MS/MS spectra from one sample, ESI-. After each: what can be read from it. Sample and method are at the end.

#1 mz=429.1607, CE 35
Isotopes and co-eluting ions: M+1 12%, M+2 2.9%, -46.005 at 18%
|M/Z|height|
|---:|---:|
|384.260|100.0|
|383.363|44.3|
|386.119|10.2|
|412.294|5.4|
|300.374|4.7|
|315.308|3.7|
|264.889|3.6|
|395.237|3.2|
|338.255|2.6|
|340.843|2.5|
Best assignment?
Best ion formula, uncertain: C16H29O13-. This ion alone may not settle the call. Some main peaks are unassigned, so the spectrum may be mixed. tR 27.0 min.

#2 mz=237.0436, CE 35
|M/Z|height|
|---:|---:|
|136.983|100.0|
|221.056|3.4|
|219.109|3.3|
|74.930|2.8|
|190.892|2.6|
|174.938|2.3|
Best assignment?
Reads as inorganic or metal-containing ion. Estimated probability 0.65. tR 26.4 min.

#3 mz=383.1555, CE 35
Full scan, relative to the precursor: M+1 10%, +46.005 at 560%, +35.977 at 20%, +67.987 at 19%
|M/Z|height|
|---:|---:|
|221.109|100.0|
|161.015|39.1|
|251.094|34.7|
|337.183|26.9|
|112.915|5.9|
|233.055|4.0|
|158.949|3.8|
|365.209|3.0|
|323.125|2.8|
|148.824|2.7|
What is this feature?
Best ion formula, uncertain: C15H27O11-. This scan alone may not settle the call. tR 27.0 min.

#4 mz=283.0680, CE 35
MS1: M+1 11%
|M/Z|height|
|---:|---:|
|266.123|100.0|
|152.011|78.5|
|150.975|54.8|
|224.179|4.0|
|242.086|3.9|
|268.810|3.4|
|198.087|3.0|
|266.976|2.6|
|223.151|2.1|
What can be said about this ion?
Best ion formula, uncertain: C10H11N4O6-. Some main peaks are unassigned, so the spectrum may be mixed. tR 26.6 min.

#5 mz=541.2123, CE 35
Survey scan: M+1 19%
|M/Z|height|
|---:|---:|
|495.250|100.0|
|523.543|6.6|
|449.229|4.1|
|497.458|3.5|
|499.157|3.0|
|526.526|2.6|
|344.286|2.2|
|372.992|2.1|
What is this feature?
Best ion formula, uncertain: C22H37O15-. This scan alone may not settle the call. Some main peaks are unassigned, so the spectrum may be mixed. tR 26.7 min.

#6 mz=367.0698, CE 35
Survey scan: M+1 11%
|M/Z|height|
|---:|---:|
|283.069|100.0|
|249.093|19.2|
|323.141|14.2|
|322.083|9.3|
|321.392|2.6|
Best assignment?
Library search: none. Formula candidates: C15H16N2O7P- (score 0.52, explains 60%). If right, neutral C15H17N2O7P, [M-H]-. tR 26.7 min.

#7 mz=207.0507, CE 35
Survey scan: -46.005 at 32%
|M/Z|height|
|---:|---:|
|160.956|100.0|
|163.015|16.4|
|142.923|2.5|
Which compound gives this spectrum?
Best ion formula, uncertain: C7H11O7-. This ion alone may not settle the call. Some main peaks are unassigned, so the spectrum may be mixed. tR 26.5 min.

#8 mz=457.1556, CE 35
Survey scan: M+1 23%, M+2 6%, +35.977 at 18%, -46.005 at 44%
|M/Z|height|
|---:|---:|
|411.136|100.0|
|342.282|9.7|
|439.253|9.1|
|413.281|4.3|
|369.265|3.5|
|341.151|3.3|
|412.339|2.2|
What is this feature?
Best ion formula, uncertain: C17H29O14-. This scan alone may not settle the call. Some main peaks are unassigned, so the spectrum may be mixed. tR 27.0 min.

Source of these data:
Listed for the study as a whole: Petroselinum crispum, blank sample
Acquired on: LTQ-FT (Thermo Fisher Scientific)
Sample: treatment: cultivation shelf grown; cultivar: Paramount; organism: Petroselinum crispum; tissue: shoot
Project: LC-MS analysis of parsley
